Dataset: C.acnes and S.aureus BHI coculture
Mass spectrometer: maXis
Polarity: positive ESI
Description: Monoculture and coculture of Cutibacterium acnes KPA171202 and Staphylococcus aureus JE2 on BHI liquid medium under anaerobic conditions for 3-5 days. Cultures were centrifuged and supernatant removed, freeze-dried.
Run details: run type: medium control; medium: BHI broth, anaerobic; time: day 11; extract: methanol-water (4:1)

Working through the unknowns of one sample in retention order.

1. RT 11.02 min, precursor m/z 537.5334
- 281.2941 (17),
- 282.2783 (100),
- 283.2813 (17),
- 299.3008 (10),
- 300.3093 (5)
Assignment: Tentatively N-[2-(hexadecanoylamino)ethyl]hexadecanamide, CCCCCCCCCCCCCCCC(=O)NCCNC(=O)CCCCCCCCCCCCCCC or a related isomer (C34H68N2O2, [M+H]+). A better scan would help confirm this. Confidence 0.63.
Candidates for C34H68N2O2 [M+H]+, with the chance of each: N-[2-(hexadecanoylamino)ethyl]hexadecanamide, CCCCCCCCCCCCCCCC(=O)NCCNC(=O)CCCCCCCCCCCCCCC: 0.63; other: 0.37

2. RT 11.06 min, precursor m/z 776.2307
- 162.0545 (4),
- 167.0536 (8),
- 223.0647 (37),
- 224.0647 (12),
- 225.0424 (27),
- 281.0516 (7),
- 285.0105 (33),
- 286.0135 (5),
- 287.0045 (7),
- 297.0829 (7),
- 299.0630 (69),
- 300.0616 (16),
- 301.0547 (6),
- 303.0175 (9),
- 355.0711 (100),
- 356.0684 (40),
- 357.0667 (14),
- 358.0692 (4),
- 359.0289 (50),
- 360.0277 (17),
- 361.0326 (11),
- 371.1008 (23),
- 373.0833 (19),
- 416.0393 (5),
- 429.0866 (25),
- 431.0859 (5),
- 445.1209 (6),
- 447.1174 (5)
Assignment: Likely siloxane background ion. Confidence 0.95.

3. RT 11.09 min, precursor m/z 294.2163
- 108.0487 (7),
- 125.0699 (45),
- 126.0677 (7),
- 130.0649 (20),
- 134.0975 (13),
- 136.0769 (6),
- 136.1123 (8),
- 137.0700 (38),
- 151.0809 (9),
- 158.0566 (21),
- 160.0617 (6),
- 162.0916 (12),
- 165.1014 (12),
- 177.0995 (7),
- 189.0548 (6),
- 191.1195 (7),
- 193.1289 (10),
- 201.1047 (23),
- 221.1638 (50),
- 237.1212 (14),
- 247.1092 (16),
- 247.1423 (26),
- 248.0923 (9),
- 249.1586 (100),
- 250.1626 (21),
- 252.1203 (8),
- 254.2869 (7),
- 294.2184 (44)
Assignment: Neutral losses: C2H7N to 249.1586. Small ions: 165.1014 C9H13N2O+. No confident formula. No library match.

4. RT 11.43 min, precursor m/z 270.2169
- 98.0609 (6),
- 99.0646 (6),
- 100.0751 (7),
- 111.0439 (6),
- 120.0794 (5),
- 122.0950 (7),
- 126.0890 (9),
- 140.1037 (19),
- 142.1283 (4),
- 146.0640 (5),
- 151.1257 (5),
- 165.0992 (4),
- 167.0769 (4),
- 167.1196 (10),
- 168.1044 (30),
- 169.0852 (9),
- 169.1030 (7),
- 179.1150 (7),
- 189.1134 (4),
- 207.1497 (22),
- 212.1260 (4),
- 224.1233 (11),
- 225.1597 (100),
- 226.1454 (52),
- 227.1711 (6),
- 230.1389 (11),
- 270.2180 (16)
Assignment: Best ion formula, uncertain: C14H28N3O2+. A better scan would help confirm this.

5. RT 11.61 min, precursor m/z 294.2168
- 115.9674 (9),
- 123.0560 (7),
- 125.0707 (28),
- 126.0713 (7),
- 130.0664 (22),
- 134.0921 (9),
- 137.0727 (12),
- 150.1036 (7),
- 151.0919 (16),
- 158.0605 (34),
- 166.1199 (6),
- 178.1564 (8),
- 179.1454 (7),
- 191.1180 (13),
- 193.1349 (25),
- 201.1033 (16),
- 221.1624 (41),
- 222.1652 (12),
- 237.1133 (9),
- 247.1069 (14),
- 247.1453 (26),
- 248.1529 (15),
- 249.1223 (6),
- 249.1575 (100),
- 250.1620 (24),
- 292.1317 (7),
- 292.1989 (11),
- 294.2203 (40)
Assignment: Neutral losses: C2H7N to 249.1575. Small ions: 125.0707 C6H9N2O+. No confident formula. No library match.

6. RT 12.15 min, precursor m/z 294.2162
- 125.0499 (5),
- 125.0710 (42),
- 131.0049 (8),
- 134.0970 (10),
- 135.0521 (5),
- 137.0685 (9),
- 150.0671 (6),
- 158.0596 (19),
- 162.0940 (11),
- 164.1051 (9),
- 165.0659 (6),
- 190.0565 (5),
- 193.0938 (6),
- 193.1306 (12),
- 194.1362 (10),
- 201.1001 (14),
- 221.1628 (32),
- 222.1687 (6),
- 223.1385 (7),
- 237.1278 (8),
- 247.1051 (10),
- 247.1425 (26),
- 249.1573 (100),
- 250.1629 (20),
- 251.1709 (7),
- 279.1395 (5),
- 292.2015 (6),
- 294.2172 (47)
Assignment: Neutral losses: C2H7N to 249.1573. Small ions: 125.0710 C6H9N2O+. No confident formula. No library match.

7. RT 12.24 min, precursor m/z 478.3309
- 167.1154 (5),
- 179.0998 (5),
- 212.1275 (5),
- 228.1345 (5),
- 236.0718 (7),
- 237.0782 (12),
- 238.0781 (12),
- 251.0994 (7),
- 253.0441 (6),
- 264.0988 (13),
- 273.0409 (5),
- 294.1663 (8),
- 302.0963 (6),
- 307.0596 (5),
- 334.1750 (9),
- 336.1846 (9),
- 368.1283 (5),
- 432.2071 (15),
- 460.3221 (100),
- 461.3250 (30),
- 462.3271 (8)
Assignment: Best ion formula, uncertain: C31H44NO3+. A better scan would help confirm this.

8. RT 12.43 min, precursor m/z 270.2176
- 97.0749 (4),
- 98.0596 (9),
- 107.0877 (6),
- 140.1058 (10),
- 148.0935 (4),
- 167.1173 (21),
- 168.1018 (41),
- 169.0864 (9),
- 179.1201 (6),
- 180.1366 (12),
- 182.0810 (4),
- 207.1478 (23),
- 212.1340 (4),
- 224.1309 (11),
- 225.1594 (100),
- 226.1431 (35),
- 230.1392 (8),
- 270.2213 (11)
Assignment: Neutral losses: C2H7N to 225.1594. Best ion formula, uncertain: C14H28N3O2+. Confidence 0.86.

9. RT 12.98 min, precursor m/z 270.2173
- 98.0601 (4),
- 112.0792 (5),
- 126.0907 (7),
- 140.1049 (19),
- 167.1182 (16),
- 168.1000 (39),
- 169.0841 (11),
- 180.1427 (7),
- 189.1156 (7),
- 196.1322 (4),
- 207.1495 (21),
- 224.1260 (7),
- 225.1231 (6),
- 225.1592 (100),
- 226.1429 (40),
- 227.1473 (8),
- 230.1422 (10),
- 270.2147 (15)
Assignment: Neutral losses: C2H7N to 225.1592. Best ion formula, uncertain: C14H28N3O2+. A better scan would help confirm this.

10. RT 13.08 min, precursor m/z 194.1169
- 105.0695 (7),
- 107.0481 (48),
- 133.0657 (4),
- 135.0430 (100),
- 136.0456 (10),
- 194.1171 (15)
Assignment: Neutral losses: C3H9N to 135.0430. Ion formula C11H16NO2+; adduct and structure open. A better scan would help confirm this. Confidence 0.97.
Candidates for C11H16NO2 [M]+, with the chance of each: (4-carboxyphenyl)methyl-trimethylazanium, C[N+](C)(C)Cc1ccc(C(=O)O)cc1: 0.24; other: 0.76

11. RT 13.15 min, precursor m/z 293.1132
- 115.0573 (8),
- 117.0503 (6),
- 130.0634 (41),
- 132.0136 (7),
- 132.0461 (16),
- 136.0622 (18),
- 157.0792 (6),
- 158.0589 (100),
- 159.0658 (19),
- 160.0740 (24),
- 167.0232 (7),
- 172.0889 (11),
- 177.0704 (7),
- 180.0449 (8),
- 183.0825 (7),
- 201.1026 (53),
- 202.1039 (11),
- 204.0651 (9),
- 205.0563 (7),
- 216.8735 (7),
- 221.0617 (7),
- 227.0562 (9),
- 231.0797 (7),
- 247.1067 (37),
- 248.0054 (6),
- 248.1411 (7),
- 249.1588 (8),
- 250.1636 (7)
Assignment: Neutral losses: CH2O2 to 247.1067. Likely formula C14H16N2O5 ([M+H]+, ion C14H17N2O5+).

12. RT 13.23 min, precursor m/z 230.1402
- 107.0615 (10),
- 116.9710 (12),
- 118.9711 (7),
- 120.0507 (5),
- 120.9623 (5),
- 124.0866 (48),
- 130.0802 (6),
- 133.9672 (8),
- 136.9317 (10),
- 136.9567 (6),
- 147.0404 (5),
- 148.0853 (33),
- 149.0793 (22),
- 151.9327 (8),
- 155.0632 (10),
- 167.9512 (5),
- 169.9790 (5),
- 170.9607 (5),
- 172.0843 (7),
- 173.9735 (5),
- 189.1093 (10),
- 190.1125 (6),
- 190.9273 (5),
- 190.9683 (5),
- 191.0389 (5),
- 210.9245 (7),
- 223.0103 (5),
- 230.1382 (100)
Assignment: Ion formula C12H16N5+; adduct and structure open. A better scan would help confirm this.

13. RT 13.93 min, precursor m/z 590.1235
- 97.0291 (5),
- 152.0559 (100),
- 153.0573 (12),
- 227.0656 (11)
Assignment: Tentatively Nc1nc2c(ncn2C2OC(COP(=O)(O)OCC3OC(n4ccc(=O)[nH]c4=O)C(O)C3O)C(O)C2O)c(=O)[nH]1 or a related isomer (C19H24N7O13P, [M+H]+). Confidence 0.52.
Candidates for C19H24N7O13P [M+H]+, with the chance of each: Nc1nc2c(ncn2C2OC(CO)C(OP(=O)(O)OCC3OC(n4ccc(=O)[nH]c4=O)C(O)C3O)C2O)c(=O)[nH]1: 0.10; N=c1nc(O)c2ncn(C3OC(COP(=O)(O)OC4C(O)C(CO)OC4n4ccc(O)nc4=O)C(O)C3O)c2[nH]1: 0.06; Nc1nc2c(ncn2C2OC(COP(=O)(O)OC3C(CO)OC(n4ccc(=O)[nH]c4=O)C3O)C(O)C2O)c(=O)[nH]1: 0.05; Nc1nc2c(ncn2C2OC(COP(=O)(O)OCC3OC(n4ccc(=O)[nH]c4=O)C(O)C3O)C(O)C2O)c(=O)[nH]1: 0.04; other: 0.75
